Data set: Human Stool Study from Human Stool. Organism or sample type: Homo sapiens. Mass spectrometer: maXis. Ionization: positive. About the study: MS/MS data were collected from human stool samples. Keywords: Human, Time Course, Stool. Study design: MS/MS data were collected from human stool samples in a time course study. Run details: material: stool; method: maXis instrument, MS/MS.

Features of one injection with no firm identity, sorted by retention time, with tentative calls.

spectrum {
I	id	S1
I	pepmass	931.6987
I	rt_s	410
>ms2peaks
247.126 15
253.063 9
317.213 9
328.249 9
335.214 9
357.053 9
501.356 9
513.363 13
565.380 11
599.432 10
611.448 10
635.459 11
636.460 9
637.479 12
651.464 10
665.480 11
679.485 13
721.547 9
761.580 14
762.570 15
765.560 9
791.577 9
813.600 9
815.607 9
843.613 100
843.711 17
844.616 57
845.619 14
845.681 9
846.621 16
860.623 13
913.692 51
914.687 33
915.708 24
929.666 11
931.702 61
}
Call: Tentative composition C57H96NaO8+.
Fragment ions: 931.702: precursor; 913.692: C57H94NaO7+ (H2O lost); 843.613: C52H84NaO7+ (C5H12O lost); 815.607: C51H84NaO6+ (C6H12O2 lost); 813.600: C51H82NaO6+ (C6H14O2 lost); 761.580: C49H77O6+ (C8H19NaO2 lost); 721.547: C46H73O6+; 513.363: C32H49O5+; 317.213: C20H29O3+

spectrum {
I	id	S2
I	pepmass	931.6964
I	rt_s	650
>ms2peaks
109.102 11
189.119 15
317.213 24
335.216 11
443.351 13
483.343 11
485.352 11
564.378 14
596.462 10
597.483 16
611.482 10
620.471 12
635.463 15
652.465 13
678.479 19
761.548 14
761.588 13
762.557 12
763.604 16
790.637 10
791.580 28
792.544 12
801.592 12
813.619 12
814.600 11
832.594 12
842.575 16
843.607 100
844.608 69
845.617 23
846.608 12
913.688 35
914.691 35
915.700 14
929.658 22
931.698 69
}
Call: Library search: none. No formula scored well. Losses from the precursor: H2O to 913.688. Fragments with one fitting formula: 109.102 C8H13+.

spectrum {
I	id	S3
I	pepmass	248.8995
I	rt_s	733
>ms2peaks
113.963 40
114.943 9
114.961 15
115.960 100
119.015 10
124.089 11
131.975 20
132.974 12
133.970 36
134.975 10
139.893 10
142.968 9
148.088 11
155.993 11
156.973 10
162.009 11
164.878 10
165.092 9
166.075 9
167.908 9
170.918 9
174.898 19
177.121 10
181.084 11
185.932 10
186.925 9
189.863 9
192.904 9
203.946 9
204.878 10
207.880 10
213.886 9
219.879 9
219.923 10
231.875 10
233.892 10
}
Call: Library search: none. No formula scored well. Losses from the precursor: NH3 to 231.875, C2H2O3 to 174.898.

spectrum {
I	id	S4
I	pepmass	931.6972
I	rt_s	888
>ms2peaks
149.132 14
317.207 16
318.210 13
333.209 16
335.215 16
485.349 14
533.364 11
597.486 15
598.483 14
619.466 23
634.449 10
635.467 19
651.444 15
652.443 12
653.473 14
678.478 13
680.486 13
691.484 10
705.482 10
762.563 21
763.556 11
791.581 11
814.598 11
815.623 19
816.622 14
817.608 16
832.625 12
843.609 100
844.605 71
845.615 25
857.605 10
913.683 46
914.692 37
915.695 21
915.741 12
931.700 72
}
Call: Tentative composition C57H96NaO8+.
Fragment ions: 931.700: precursor; 913.683: C57H94NaO7+ (H2O lost); 843.609: C52H84NaO7+ (C5H12O lost); 691.484: C42H68NaO6+; 333.209: C20H29O4+; 317.207: C18H30NaO3+

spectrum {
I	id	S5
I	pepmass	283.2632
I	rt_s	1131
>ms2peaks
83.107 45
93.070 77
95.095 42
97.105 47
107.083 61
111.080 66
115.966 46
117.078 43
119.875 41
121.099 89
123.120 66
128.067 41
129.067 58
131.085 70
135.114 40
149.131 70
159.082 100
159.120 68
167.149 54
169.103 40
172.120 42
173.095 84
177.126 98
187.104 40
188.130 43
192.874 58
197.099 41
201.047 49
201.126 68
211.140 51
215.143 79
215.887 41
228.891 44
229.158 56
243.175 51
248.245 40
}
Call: Tentative composition C18H35O2+. This scan alone may not settle the call. Some main peaks are unassigned, so the spectrum may be mixed.

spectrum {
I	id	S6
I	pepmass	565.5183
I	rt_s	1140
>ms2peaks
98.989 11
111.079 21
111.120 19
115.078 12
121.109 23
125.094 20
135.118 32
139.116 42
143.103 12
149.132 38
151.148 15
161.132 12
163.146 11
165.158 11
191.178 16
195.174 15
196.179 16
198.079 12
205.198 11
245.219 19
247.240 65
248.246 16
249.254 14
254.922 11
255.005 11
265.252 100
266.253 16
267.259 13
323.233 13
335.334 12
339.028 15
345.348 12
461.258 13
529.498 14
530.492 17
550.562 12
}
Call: Ion formula C36H69O4+; adduct and structure open.

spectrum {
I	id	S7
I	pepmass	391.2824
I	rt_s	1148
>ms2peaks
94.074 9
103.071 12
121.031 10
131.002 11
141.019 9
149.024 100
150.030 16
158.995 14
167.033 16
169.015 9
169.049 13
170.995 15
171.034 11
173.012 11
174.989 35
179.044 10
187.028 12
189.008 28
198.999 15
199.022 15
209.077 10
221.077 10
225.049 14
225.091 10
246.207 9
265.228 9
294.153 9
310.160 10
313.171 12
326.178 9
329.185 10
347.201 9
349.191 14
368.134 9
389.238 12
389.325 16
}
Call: Tentative composition C24H39O4+. Some main peaks are unassigned, so the spectrum may be mixed.

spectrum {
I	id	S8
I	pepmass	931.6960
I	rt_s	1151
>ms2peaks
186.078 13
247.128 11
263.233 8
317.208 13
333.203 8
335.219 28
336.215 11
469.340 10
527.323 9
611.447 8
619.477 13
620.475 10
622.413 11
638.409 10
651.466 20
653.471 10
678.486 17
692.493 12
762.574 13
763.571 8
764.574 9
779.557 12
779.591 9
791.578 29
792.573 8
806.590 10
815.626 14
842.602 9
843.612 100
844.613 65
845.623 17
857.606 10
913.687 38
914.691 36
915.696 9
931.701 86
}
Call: Tentative composition C57H96NaO8+.
Fragment ions: 931.701: precursor; 913.687: C57H94NaO7+ (H2O lost); 843.612: C52H84NaO7+ (C5H12O lost); 779.591: C49H79O7+ (C8H17NaO lost); 619.477: C41H63O4+; 469.340: C32H46NaO+; 263.233: C16H32NaO+; 247.128: C13H20NaO3+
